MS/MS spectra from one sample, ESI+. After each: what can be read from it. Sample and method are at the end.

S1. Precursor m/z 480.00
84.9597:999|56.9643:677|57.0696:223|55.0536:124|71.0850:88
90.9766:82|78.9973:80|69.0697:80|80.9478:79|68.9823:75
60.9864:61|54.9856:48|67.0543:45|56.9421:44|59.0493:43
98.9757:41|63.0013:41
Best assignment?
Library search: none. No confident formula. By mass alone: 69.0697 C5H9+, 57.0696 C4H9+. Retention 26 s.

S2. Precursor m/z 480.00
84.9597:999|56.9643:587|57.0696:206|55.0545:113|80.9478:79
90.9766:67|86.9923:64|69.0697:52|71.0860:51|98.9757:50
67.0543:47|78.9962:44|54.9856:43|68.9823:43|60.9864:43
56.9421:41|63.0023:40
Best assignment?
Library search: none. No confident formula. By mass alone: 71.0860 C5H11+, 69.0697 C5H9+, 57.0696 C4H9+, 55.0545 C4H7+. Retention 27 s.

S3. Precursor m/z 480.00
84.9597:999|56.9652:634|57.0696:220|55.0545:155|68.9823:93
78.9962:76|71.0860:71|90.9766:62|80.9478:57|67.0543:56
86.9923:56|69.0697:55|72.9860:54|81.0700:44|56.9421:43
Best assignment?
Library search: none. No confident formula. By mass alone: 71.0860 C5H11+, 69.0697 C5H9+, 67.0543 C5H7+, 57.0696 C4H9+, 55.0545 C4H7+. Retention 28 s.

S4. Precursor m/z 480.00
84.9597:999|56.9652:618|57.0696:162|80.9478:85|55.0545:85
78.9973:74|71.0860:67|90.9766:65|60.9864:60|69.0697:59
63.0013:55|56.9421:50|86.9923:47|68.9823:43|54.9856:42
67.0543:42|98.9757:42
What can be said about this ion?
Likely inorganic or metal-containing ion. A better scan would help confirm this. (p = 0.78). Retention 29 s.

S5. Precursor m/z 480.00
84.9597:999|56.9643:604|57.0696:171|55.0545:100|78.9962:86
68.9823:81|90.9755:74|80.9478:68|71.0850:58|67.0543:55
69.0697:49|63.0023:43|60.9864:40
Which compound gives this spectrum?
Likely inorganic or metal-containing ion. A better scan would help confirm this. (p = 0.78). Retention 30 s.

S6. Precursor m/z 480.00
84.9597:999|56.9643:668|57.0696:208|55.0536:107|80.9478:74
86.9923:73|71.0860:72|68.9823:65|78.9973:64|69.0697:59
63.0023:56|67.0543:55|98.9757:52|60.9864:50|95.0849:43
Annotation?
Likely inorganic or metal-containing ion. A better scan would help confirm this. (p = 0.78). Retention 31 s.

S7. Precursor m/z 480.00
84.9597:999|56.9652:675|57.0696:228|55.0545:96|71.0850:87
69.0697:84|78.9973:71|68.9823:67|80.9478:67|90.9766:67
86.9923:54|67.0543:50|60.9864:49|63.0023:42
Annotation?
Likely inorganic or metal-containing ion. A better scan would help confirm this. (p = 0.78). Retention 32 s.

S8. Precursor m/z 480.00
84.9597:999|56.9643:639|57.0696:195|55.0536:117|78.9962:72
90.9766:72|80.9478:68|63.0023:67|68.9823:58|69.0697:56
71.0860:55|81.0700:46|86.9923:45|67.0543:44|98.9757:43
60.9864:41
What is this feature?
Likely inorganic or metal-containing ion. A better scan would help confirm this. (p = 0.78). Retention 33 s.

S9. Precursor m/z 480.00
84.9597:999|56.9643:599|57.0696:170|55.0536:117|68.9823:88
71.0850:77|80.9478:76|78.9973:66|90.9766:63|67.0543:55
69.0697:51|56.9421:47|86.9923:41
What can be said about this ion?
Likely inorganic or metal-containing ion. A better scan would help confirm this. (p = 0.78). Retention 34 s.

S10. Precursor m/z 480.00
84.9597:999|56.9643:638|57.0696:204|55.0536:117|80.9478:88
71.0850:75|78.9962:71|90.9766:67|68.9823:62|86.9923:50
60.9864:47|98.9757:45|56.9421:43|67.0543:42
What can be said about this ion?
Likely inorganic or metal-containing ion. A better scan would help confirm this. (p = 0.78). Retention 35 s.

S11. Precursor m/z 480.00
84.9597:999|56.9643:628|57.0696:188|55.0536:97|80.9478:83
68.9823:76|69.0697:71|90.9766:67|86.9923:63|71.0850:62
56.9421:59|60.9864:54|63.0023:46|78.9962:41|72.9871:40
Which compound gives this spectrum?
Likely inorganic or metal-containing ion. A better scan would help confirm this. (p = 0.78). Retention 36 s.

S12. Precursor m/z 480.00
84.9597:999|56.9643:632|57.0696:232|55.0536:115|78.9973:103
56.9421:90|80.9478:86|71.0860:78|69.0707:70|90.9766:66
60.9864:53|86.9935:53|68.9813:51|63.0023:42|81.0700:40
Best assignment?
Likely inorganic or metal-containing ion. A better scan would help confirm this. (p = 0.78). Retention 37 s.

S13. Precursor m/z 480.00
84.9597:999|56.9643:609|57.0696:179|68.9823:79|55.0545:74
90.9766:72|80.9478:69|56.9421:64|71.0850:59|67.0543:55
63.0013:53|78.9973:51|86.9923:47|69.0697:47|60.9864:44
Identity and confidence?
Likely inorganic or metal-containing ion. A better scan would help confirm this. (p = 0.78). Retention 38 s.

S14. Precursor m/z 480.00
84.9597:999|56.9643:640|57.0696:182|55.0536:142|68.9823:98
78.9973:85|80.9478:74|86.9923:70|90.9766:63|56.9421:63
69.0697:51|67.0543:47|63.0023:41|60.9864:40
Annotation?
Likely inorganic or metal-containing ion. A better scan would help confirm this. (p = 0.78). Retention 39 s.

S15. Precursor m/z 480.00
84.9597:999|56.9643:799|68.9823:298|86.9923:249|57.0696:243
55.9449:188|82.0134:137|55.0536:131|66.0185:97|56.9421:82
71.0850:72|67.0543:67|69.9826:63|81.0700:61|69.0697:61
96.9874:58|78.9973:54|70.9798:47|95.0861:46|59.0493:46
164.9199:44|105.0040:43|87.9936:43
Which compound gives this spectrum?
Likely inorganic or metal-containing ion. A better scan would help confirm this. (p = 0.78). Retention 40 s.

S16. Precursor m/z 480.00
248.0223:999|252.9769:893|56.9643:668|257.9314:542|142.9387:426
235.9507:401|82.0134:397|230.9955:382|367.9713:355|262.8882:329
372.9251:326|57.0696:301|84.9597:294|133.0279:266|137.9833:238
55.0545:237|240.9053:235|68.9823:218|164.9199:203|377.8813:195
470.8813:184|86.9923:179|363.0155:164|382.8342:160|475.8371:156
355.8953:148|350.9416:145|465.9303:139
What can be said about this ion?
Likely inorganic or metal-containing ion. (p = 0.80). Retention 41 s.

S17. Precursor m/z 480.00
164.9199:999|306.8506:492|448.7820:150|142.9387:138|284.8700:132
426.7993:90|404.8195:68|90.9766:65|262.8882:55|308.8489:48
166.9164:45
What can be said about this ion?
Likely inorganic or metal-containing ion. (p = 0.80). Retention 42 s.

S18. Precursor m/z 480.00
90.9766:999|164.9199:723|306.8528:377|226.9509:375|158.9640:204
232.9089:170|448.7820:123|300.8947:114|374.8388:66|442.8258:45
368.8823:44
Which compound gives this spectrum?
Likely inorganic or metal-containing ion. (p = 0.80). Retention 43 s.

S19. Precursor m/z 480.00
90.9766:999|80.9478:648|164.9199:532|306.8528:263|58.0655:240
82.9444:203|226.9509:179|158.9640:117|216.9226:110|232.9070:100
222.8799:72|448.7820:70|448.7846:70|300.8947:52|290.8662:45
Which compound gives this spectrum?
Likely inorganic or metal-containing ion. (p = 0.80). Retention 44 s.

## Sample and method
Source given for the study: Water
Method: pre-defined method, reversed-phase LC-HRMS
Material: river water passive sampler extract
Keywords: Network
